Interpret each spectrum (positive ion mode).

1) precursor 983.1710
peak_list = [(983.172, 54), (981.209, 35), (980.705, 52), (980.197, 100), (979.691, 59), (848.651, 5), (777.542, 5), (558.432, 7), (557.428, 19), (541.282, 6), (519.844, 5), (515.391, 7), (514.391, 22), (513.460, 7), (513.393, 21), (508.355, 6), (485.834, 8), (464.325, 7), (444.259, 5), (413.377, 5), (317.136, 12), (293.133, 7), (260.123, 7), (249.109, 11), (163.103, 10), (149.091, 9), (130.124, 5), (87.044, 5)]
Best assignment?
Low-mass fragments fit 149.091 C5H13N2O3+, 87.044 C4H7O2+. No confident formula. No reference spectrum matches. RT 12.9 min.

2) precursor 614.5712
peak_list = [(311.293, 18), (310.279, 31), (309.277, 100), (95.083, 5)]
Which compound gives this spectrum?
Ion C37H76NO5+, likely [M+NH4]+ of C37H72O5; structure open. Estimated probability 0.79. RT 12.3 min.
Annotated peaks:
m/z 309.277 C20H37O2+
m/z 311.293 C20H39O2+

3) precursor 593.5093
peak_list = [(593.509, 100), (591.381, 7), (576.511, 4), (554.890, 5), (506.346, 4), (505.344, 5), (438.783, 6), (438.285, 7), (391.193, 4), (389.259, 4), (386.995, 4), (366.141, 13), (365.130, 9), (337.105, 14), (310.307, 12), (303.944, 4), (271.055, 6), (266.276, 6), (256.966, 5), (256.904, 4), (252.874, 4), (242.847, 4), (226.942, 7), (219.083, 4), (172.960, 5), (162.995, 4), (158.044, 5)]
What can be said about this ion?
Tentative composition C35H70NaO5+. Another ion of the same compound would help confirm this. RT 13.0 min.

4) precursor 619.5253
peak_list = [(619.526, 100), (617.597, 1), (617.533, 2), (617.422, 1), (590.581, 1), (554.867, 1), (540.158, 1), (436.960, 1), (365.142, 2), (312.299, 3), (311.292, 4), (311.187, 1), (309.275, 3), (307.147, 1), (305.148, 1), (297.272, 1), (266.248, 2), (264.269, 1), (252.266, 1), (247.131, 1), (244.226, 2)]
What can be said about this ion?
Tentative composition C39H71O5+. A better scan would help confirm this. RT 12.6 min.

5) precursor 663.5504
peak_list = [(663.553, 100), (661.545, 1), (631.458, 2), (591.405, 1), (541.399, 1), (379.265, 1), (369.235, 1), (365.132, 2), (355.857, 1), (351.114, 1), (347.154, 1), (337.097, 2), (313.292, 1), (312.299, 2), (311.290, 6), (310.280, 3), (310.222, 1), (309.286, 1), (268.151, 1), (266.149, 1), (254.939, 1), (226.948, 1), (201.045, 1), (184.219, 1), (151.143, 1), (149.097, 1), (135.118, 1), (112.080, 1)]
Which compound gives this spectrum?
Tentative composition C41H75O6+. A better scan would help confirm this. RT 12.0 min.

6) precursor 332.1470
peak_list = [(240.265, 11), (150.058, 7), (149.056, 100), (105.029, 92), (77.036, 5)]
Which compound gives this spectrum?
Tentative composition C18H22NO5+. A better scan would help confirm this. Much of the strong signal is not assigned to this ion. RT 12.3 min.

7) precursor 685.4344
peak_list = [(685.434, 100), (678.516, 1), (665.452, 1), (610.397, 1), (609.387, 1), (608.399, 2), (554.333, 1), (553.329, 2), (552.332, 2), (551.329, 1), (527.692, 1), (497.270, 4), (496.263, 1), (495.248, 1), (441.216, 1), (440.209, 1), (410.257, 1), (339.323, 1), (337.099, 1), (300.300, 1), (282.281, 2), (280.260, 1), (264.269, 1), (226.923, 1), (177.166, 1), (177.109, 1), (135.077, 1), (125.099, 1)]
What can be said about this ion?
Ion formula C42H63NaO4P+; adduct and structure open. Another ion of the same compound would help confirm this. RT 12.5 min.

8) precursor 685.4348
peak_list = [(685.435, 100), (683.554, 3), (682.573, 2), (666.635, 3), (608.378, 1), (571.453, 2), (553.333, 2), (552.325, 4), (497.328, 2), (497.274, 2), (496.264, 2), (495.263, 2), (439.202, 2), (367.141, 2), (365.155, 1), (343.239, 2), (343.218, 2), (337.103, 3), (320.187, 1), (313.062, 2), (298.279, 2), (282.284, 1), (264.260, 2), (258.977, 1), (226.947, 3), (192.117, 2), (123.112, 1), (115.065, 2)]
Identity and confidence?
Ion formula C42H63NaO4P+; adduct and structure open. Another ion of the same compound would help confirm this. RT 12.5 min.

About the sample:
Mass spectrometer: maXis
Study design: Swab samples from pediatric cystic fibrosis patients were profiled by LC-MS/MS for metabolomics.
Run details: run type: blank; method: maXis LC-MS/MS
Data set: Pediatric CF samples
Keywords: Cystic fibrosis, pediatric
